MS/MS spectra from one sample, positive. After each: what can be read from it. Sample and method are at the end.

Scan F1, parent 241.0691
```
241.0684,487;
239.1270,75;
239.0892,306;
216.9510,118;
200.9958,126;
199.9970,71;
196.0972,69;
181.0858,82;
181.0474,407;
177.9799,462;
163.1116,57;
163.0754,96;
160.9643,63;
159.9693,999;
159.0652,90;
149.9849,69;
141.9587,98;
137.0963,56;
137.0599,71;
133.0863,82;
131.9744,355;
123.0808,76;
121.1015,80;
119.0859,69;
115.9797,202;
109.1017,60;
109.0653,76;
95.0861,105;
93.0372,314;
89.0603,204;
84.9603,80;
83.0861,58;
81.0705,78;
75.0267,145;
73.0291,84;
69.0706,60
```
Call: Likely formula C9H14O6 ([M+Na]+, ion C9H14NaO6+). Some main peaks are unassigned, so the spectrum may be mixed. RT = 900 s

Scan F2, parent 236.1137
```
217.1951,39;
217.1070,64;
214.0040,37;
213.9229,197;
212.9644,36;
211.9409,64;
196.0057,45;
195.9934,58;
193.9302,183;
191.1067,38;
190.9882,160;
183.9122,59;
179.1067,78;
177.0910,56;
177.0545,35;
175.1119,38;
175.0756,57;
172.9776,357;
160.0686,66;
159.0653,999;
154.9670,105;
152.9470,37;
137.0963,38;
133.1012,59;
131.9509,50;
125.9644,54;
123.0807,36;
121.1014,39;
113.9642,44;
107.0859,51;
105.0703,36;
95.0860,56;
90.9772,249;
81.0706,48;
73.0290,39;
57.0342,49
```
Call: Tentatively triacetin, CC(=O)OCC(COC(C)=O)OC(C)=O or a related isomer (C9H14O6, [M+NH4]+). RT = 888 s

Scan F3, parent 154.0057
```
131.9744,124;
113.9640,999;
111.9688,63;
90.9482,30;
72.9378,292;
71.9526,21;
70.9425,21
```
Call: Likely inorganic or metal-containing ion. RT = 897 s

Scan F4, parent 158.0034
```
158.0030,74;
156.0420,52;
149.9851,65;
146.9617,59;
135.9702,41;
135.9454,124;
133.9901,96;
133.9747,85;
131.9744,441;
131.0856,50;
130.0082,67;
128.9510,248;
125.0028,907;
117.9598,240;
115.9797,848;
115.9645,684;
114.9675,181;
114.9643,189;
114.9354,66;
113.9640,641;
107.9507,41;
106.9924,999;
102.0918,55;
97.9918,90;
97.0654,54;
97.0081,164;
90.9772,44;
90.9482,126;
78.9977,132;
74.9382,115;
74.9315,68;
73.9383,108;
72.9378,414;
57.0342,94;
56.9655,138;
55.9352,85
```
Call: Likely inorganic or metal-containing ion. RT = 886 s

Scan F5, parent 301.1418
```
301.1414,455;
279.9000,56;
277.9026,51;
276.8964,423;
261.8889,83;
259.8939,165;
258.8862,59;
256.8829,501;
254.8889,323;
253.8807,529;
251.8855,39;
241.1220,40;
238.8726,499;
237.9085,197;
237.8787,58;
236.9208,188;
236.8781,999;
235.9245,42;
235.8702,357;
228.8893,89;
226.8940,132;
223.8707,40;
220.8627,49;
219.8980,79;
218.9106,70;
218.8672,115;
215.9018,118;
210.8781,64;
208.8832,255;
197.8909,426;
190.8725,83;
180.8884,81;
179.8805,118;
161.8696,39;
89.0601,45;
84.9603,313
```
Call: Ion formula C16H22NaO4+; adduct and structure open. Another ion of the same compound would help confirm this. Some main peaks are unassigned, so the spectrum may be mixed. RT = 887 s

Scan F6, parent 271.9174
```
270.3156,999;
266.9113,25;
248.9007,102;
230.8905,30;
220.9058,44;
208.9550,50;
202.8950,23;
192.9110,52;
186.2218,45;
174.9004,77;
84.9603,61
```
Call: Likely inorganic or metal-containing ion. RT = 897 s

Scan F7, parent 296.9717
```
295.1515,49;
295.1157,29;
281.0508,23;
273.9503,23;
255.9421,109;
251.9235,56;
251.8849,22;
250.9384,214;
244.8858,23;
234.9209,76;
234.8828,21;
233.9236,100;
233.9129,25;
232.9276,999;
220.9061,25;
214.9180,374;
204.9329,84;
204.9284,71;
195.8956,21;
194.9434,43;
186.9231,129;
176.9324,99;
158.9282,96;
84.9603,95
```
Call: Likely inorganic or metal-containing ion. RT = 890 s

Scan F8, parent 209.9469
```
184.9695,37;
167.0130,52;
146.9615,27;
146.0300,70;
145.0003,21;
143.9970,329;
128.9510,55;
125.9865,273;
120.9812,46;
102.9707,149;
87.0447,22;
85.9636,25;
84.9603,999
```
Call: Likely inorganic or metal-containing ion. RT = 888 s

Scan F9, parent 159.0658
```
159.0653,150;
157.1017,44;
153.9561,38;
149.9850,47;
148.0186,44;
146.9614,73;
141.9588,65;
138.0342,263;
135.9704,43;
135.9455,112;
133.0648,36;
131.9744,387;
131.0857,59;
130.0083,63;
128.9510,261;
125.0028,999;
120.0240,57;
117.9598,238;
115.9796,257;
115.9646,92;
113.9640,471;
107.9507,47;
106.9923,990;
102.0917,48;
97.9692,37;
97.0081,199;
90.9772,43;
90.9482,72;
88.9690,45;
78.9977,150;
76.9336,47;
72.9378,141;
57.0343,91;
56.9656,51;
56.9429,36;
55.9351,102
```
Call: Ion formula C7H11O4+; adduct and structure open. May be an in-source fragment. Some main peaks are unassigned, so the spectrum may be mixed. RT = 887 s

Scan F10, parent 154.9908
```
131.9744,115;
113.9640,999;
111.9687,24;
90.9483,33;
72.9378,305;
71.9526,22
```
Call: Likely inorganic or metal-containing ion. RT = 899 s

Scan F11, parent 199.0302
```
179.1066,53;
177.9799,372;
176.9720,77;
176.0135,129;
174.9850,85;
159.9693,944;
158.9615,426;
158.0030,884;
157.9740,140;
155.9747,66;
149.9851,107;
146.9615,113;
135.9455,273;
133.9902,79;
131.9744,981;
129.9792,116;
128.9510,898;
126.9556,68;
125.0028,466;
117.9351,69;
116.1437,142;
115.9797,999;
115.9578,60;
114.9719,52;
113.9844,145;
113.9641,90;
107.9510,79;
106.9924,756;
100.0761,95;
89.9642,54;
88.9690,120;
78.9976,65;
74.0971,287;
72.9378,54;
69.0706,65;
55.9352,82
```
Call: Likely inorganic or metal-containing ion. RT = 892 s

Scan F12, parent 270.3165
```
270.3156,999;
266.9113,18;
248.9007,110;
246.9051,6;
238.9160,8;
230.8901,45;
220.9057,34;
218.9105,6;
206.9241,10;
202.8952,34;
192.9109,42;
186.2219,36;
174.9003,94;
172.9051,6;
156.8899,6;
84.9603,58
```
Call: Ion formula probably C18H40N+. RT = 889 s

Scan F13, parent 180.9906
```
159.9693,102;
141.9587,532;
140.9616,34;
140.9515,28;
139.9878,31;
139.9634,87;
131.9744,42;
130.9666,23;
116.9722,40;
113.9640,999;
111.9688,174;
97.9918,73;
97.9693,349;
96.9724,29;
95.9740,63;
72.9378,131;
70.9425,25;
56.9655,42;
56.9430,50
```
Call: Likely inorganic or metal-containing ion. RT = 890 s

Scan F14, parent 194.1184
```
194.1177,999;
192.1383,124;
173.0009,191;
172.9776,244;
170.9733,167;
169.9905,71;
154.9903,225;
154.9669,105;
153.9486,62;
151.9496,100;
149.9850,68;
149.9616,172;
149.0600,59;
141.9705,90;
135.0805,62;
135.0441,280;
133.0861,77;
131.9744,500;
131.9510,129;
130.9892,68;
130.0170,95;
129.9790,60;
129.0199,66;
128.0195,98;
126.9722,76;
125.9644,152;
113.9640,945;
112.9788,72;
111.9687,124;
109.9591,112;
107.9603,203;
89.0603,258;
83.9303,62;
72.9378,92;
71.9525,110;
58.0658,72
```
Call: Ion formula probably C11H16NO2+. Some main peaks are unassigned, so the spectrum may be mixed. RT = 903 s

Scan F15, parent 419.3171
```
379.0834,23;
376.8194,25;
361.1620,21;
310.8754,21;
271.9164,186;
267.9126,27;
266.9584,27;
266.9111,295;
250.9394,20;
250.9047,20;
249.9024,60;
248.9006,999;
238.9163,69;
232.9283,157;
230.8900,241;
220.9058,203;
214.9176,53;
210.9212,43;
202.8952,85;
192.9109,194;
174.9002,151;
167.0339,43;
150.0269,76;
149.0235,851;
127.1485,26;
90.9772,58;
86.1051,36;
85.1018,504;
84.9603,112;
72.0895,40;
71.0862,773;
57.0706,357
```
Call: Likely formula C26H42O4 ([M+H]+, ion C26H43O4+). Some main peaks are unassigned, so the spectrum may be mixed. RT = 887 s

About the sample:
Listed for the study as a whole: Synechococcus, environmental samples
Mass spectrometer: Q Exactive HF-X
Preparation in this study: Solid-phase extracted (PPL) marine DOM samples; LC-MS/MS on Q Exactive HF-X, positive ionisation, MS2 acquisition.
Study design: Interlaboratory comparison of LC-MS analysis of marine dissolved organic matter and algal extracts. Runs are replicate injections of DOM samples and blanks from one lab in positive mode.
Method: positive mode, MS2, Q Exactive HF-X
Data set: DOM Interlab-LCMS 2021 - lab 18
Tags: DOM, Interlab LCMS
